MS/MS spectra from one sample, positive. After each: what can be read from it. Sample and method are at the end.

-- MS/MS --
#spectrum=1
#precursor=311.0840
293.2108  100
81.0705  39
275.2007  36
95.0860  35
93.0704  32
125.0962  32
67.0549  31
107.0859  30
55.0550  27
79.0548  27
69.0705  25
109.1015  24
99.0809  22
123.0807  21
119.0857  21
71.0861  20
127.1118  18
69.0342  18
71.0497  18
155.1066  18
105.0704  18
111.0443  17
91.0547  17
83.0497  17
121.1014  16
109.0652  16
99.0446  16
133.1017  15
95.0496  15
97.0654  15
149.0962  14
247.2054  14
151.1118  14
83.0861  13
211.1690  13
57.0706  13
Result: By mass alone: 119.0857 C9H11+, 109.1015 C8H13+, 107.0859 C8H11+, 105.0704 C8H9+, 99.0446 C5H7O2+, 97.0654 C6H9O+, 95.0860 C7H11+, 93.0704 C7H9+, 91.0547 C7H7+, 83.0861 C6H11+, 83.0497 C5H7O+, 81.0705 C6H9+, 79.0548 C6H7+, 71.0861 C5H11+, 71.0497 C4H7O+, 69.0705 C5H9+, 69.0342 C4H5O+, 67.0549 C5H7+, 57.0706 C4H9+, 55.0550 C4H7+. Retention 6.3 min.

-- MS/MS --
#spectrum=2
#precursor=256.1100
57.0706  100 C4H9+
69.0706  93 C5H9+
220.2140  71
71.0862  67 C5H11+
83.0861  62 C6H11+
55.0550  60 C4H7+
81.0704  56 C6H9+
238.2249  53
70.0739  46
84.0893  42
150.1363  38
136.1206  38
97.1018  35 C7H13+
67.0550  34 C5H7+
95.0861  33 C7H11+
107.0860  31 C8H11+
96.0893  31
93.0703  30 C7H9+
122.1045  30
58.0740  29
56.0584  28
164.1520  26
85.1017  26 C6H13+
72.0896  26
82.0738  25
108.0893  24
238.1876  24
98.1049  22
94.0735  22
97.0652  22 C6H9O+
121.1013  22 C9H13+
79.0548  21 C6H7+
70.1012  19
74.0606  18 C3H8NO+
110.1048  17
109.1016  17 C8H13+
Result: Tentative composition C13H19ClNO2+. A better scan would help confirm this. Retention 6.3 min.

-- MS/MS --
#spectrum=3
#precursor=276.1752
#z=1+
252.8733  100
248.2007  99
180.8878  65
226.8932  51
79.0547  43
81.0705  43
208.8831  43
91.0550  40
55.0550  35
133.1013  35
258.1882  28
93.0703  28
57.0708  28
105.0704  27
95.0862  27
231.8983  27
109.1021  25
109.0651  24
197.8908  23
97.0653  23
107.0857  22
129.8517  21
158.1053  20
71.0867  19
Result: Tentative composition C20H22N+. A better scan would help confirm this. Retention 6.6 min.

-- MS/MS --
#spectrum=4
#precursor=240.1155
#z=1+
105.0339  100 C7H5O+
106.0372  19
164.0789  17
95.0496  16 C6H7O+
150.9844  7
81.0339  6 C5H5O+
212.9852  6
59.0499  6 C3H7O+
163.0757  6
69.0706  5 C5H9+
53.0393  5 C4H5+
235.0041  5
222.1490  5
81.0706  4 C6H9+
82.0740  4
95.0858  4
55.0550  4
120.0895  3
109.0655  3
140.0472  3
147.0917  3
93.0707  3
130.9790  3
72.9379  3
70.0740  3
99.0443  3
154.1222  3
155.0701  3
222.1215  3
60.0534  3
83.0494  3
96.0898  3
109.9494  3
194.1535  2
127.0122  2
195.0919  2
Result: Tentative composition C13H19ClNO+. Retention 6.7 min.

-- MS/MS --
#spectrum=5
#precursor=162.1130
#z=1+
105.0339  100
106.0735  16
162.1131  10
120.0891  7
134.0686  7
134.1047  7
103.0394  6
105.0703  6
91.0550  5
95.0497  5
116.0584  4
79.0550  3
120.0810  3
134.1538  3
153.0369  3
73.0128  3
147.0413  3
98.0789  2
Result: Composition C7H16NO3+; not identified further. A better scan would help confirm this. Some main peaks are unassigned, so the spectrum may be mixed. Retention 6.8 min.

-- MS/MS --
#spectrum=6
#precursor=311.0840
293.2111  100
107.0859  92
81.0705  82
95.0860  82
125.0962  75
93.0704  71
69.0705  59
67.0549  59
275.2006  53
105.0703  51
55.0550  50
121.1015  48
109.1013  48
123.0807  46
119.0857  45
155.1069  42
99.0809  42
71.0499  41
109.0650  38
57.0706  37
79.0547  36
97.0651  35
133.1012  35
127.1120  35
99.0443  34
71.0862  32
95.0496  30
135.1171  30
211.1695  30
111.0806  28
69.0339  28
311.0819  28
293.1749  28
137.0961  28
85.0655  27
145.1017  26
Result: By mass alone: 145.1017 C11H13+, 119.0857 C9H11+, 109.1013 C8H13+, 107.0859 C8H11+, 105.0703 C8H9+, 95.0860 C7H11+, 93.0704 C7H9+, 85.0655 C5H9O+, 81.0705 C6H9+, 79.0547 C6H7+, 71.0862 C5H11+, 71.0499 C4H7O+, 69.0705 C5H9+, 67.0549 C5H7+, 57.0706 C4H9+, 55.0550 C4H7+. Retention 7.0 min.

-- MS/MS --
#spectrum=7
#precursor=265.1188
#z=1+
81.0705  100 C6H9+
95.0861  95 C7H11+
93.0703  93 C7H9+
69.0705  77 C5H9+
247.1323  73
99.0446  69 C5H7O2+
67.0549  66 C5H7+
55.0551  63 C4H7+
107.0858  63 C8H11+
109.1015  52 C8H13+
121.1013  52 C9H13+
109.0652  49 C7H9O+
95.0496  45 C6H7O+
135.0805  43 C9H11O+
79.0549  41 C6H7+
205.1227  41
85.0654  41 C5H9O+
83.0859  40 C6H11+
105.0705  39 C8H9+
123.0803  38 C8H11O+
145.1012  37 C11H13+
91.0547  37 C7H7+
207.1016  35 C12H15O3+
135.1174  34 C10H15+
71.0498  34 C4H7O+
57.0707  34 C4H9+
97.0653  34 C6H9O+
119.0857  34 C9H11+
121.0651  32 C8H9O+
159.1170  32 C12H15+
161.0957  31 C11H13O+
83.0497  28 C5H7O+
149.0963  28 C10H13O+
97.1015  28 C7H13+
71.0862  28 C5H11+
247.2410  27
Result: Composition C13H17N2O4+; not identified further. A better scan would help confirm this. Retention 7.0 min.

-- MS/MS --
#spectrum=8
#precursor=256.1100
57.0706  100 C4H9+
88.0762  71 C4H10NO+
69.0705  66 C5H9+
55.0550  50 C4H7+
220.2142  49
71.0862  47 C5H11+
238.2242  44
70.1031  43
81.0705  43 C6H9+
83.0860  42 C6H11+
95.0859  42 C7H11+
97.1016  41 C7H13+
136.1202  28
96.0892  27
109.1014  26 C8H13+
79.0546  26 C6H7+
97.0653  26 C6H9O+
122.1047  25
70.0738  24
74.0606  24 C3H8NO+
98.1050  23
102.0919  23 C5H12NO+
150.1356  21
93.0703  21 C7H9+
58.0738  20
164.1518  20
67.0549  20 C5H7+
108.0892  19
121.1015  18 C9H13+
84.0896  17
82.0738  17
107.0858  16 C8H11+
94.0733  16
168.1466  15
98.0684  15
56.0584  15
Result: Tentative composition C13H19ClNO2+. A better scan would help confirm this. Retention 7.8 min.

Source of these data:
Source given for the study: chemicals
Instrument: Q Exactive Plus
Preparation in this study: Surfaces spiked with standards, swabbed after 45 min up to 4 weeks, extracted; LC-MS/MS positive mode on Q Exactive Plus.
Sample: dose: 50 uM; time: 45 min; material: carnitine; setting: Bench surface
Data set: Swabbing Project Massive Documents data
MassIVE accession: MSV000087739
